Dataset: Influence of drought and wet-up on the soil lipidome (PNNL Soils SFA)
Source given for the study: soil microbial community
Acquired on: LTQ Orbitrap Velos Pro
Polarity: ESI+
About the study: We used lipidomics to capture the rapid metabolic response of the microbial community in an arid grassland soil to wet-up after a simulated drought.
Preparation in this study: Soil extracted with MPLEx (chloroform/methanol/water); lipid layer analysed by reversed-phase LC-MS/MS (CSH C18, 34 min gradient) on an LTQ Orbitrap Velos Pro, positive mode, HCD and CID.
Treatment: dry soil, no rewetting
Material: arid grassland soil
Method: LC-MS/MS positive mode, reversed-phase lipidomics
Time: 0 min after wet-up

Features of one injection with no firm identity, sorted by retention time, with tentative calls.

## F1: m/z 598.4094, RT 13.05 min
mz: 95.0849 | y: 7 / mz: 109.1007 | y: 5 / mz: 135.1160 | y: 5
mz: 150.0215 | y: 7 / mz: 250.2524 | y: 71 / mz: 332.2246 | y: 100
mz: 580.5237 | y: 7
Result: Small ions: 135.1160 C10H15+, 109.1007 C8H13+, 95.0849 C7H11+. No formula scored well. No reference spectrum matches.

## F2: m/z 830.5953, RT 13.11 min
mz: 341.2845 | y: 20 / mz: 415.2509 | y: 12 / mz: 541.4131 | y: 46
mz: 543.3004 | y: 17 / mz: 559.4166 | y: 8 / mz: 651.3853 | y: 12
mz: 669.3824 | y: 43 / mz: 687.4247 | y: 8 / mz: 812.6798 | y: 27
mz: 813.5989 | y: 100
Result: Tentative composition C45H84NO12+. This scan alone may not settle the call.

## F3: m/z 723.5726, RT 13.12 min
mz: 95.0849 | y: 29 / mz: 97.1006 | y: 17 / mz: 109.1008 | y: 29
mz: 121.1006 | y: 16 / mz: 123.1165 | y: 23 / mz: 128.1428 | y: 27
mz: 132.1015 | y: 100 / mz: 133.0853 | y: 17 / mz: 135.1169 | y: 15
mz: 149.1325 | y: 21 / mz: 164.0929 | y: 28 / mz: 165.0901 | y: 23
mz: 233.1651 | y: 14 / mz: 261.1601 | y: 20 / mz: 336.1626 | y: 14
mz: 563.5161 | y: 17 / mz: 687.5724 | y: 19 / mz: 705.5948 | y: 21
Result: Small ions: 149.1325 C11H17+, 135.1169 C10H15+, 132.1015 C6H14NO2+, 128.1428 C8H18N+, 123.1165 C9H15+, 121.1006 C9H13+, 109.1008 C8H13+, 97.1006 C7H13+, 95.0849 C7H11+. No formula scored well. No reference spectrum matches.

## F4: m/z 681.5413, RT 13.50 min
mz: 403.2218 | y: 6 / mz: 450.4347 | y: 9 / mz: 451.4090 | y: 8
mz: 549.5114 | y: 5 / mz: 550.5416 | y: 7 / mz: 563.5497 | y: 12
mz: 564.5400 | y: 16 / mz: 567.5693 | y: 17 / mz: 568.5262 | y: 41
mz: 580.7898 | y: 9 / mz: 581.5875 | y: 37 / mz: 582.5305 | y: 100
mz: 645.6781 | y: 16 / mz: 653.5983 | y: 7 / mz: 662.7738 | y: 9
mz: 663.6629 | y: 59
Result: Likely inorganic or metal-containing ion.

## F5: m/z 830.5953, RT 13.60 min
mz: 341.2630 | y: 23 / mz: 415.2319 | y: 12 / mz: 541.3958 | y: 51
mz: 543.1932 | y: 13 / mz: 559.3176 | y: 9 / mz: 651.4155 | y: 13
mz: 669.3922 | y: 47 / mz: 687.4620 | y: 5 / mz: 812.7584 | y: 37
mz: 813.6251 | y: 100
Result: Tentative composition C45H84NO12+. This scan alone may not settle the call. Some main peaks are unassigned, so the spectrum may be mixed.

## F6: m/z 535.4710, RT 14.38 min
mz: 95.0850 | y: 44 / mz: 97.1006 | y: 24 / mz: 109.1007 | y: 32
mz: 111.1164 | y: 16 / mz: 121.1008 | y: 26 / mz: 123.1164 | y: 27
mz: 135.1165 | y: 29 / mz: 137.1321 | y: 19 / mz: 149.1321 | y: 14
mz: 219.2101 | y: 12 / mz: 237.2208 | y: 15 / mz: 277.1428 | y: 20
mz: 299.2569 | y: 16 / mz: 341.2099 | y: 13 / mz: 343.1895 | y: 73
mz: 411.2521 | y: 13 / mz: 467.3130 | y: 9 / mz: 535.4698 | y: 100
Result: Small ions: 149.1321 C11H17+, 137.1321 C10H17+, 135.1165 C10H15+, 123.1164 C9H15+, 121.1008 C9H13+, 111.1164 C8H15+, 109.1007 C8H13+, 97.1006 C7H13+, 95.0850 C7H11+. No formula scored well. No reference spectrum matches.

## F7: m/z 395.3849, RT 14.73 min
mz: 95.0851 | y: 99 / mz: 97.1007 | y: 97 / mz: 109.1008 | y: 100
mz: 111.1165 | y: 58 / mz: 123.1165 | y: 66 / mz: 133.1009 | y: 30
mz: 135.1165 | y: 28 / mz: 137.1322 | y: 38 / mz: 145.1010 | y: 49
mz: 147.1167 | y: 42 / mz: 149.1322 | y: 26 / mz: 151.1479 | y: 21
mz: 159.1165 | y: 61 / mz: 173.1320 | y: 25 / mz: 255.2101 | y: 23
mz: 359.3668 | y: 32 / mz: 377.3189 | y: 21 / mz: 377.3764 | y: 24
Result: Small ions: 173.1320 C13H17+, 159.1165 C12H15+, 151.1479 C11H19+, 149.1322 C11H17+, 147.1167 C11H15+, 145.1010 C11H13+, 137.1322 C10H17+, 135.1165 C10H15+, 133.1009 C10H13+, 123.1165 C9H15+, 111.1165 C8H15+, 109.1008 C8H13+, 97.1007 C7H13+, 95.0851 C7H11+. No formula scored well. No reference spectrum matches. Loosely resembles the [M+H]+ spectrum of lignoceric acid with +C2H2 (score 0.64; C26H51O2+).

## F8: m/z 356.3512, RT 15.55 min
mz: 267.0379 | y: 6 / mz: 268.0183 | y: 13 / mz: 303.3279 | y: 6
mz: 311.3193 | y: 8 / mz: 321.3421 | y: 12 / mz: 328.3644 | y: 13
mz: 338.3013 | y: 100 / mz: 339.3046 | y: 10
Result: Tentative composition C22H46NO2+. Some main peaks are unassigned, so the spectrum may be mixed.

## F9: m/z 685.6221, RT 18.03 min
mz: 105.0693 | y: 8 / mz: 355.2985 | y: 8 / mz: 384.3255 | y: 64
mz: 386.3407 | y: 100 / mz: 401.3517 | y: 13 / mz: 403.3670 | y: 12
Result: Tentative composition C44H81N2O3+.
Possible structures for C44H80N2O3 [M+H]+ (probability): 15% CCCCCCCCCCCCCCCCCC(=O)NCc1cccc(CNC(=O)CCCCCCCCCCC(O)CCCCCC)c1; 4% CCCCCCCCCCCCCCCCCC(=O)NCc1ccc(CNC(=O)CCCCCCCCCCC(O)CCCCCC)cc1 (in silico); 81% none of these
Assigned peaks: 105.0693: C8H9+; 355.2985: C25H39O+; 384.3255: C26H42NO+; 386.3407: C26H44NO+; 401.3517: C26H45N2O+; 403.3670: C26H47N2O+

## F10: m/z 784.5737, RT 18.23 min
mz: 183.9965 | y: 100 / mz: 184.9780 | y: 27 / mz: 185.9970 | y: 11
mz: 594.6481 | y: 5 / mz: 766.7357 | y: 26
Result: Tentative composition C44H81NO8P+. What was isolated is the M+2 isotope of that ion.

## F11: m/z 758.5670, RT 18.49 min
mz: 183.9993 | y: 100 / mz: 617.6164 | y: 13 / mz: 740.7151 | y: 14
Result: Composition C42H81NO8P+; not identified further. This scan alone may not settle the call.
Assigned peaks: 183.9993: C3H7NO6P+

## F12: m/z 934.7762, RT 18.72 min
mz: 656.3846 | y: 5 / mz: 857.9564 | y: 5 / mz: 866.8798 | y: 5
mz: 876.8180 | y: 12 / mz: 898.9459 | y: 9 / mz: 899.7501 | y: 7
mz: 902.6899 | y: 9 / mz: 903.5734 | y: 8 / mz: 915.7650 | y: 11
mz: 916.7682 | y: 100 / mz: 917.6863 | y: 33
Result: Tentative composition C60H102NO6+. What was isolated is the M+2 isotope of that ion.

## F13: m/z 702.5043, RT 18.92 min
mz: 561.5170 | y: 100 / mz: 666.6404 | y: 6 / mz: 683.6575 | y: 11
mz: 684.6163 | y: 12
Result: Tentative composition C38H73NO8P+. Class: Glycerophospholipids. This scan alone may not settle the call.

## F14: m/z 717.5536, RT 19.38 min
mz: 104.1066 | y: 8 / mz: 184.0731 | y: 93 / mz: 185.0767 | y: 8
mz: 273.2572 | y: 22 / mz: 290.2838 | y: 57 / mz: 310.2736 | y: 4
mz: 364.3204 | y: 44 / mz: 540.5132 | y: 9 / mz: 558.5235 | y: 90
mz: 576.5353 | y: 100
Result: Precursor loses C2H8NO4P to 576.5353. Small ions: 104.1066 C5H14NO+. Formula candidates: C39H78N2O7P+, score 0.23. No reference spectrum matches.

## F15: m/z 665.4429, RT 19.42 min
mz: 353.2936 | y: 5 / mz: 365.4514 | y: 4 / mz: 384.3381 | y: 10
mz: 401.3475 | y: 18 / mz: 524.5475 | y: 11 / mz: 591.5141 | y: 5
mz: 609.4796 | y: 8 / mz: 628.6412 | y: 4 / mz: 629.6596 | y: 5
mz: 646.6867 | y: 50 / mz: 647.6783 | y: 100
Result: Tentative composition C39H58FN4O4+. Some main peaks are unassigned, so the spectrum may be mixed.

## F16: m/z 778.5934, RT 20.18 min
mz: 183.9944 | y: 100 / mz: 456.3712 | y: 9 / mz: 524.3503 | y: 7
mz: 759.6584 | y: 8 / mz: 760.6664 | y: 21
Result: A weak lead: PS O-36:0, C42H84NO9P, [M+H]+.

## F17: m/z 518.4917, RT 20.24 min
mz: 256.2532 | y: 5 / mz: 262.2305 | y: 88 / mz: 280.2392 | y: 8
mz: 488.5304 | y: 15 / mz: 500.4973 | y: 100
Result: Tentative composition C34H64NO2+. This scan alone may not settle the call. Some main peaks are unassigned, so the spectrum may be mixed.

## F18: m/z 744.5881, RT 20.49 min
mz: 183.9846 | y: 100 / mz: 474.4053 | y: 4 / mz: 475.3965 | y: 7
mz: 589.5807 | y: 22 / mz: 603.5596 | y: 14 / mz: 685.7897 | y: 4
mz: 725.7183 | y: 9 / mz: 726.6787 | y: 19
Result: Tentative composition C42H83NO7P+. Some main peaks are unassigned, so the spectrum may be mixed.

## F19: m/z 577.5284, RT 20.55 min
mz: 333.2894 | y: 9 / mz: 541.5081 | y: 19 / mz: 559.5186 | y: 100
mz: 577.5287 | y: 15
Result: Tentative composition C36H69N2O3+.
Possible structures for C36H68N2O3 [M+H]+ (probability): 21% 2,3-bis(2-hydroxypentadecylamino)phenol, CCCCCCCCCCCCCC(O)CNc1cccc(O)c1NCC(O)CCCCCCCCCCCCC; 79% none of these
Assigned peaks: 333.2894: C21H37N2O+; 541.5081: C36H65N2O+ (2 H2O lost); 559.5186: C36H67N2O2+ (H2O lost); 577.5287: precursor

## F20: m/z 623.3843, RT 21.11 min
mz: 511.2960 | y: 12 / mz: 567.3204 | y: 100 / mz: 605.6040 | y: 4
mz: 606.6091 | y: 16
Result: Precursor loses C4H8 to 567.3204. Formula candidates: C38H56O5P+, score 0.08. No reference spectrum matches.

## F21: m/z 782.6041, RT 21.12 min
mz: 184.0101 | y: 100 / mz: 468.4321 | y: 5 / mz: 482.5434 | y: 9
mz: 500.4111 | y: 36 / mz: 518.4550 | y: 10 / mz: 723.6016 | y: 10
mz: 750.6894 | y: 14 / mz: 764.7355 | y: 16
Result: Tentative composition C45H85NO7P+. Some main peaks are unassigned, so the spectrum may be mixed.

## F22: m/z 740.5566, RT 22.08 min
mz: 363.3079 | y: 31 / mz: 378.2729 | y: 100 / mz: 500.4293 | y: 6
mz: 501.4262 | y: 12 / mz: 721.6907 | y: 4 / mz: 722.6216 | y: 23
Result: Composition C42H79NO7P+; not identified further. This scan alone may not settle the call.

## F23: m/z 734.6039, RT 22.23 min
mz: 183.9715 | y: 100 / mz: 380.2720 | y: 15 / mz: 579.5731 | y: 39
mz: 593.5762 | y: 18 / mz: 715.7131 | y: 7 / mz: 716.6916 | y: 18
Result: Tentative composition C41H85NO7P+.

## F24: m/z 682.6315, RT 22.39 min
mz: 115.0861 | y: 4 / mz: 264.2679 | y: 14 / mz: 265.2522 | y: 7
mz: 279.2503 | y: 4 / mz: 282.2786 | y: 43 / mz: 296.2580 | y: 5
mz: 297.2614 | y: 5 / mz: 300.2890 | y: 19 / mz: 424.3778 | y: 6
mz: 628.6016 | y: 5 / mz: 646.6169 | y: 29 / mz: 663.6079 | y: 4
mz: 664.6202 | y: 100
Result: A weak lead: Cer 42:1;O4, C42H83NO5, [M+H]+.
Assigned peaks: 264.2679: C18H34N+; 265.2522: C18H33O+; 282.2786: C18H36NO+; 296.2580: C18H34NO2+; 300.2890: C18H38NO2+; 424.3778: C26H50NO3+; 628.6016: C42H78NO2+ (3 H2O lost); 664.6202: C42H82NO4+ (H2O lost)

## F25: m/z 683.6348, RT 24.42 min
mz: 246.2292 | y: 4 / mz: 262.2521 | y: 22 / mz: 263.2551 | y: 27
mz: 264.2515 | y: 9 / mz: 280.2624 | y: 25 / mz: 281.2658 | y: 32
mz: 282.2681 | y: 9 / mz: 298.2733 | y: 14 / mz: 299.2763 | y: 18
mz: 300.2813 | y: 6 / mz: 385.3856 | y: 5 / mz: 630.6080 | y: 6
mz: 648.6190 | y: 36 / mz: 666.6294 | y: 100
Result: Composition C42H84NO5+; not identified further. What was isolated is the M+1 isotope of that ion.
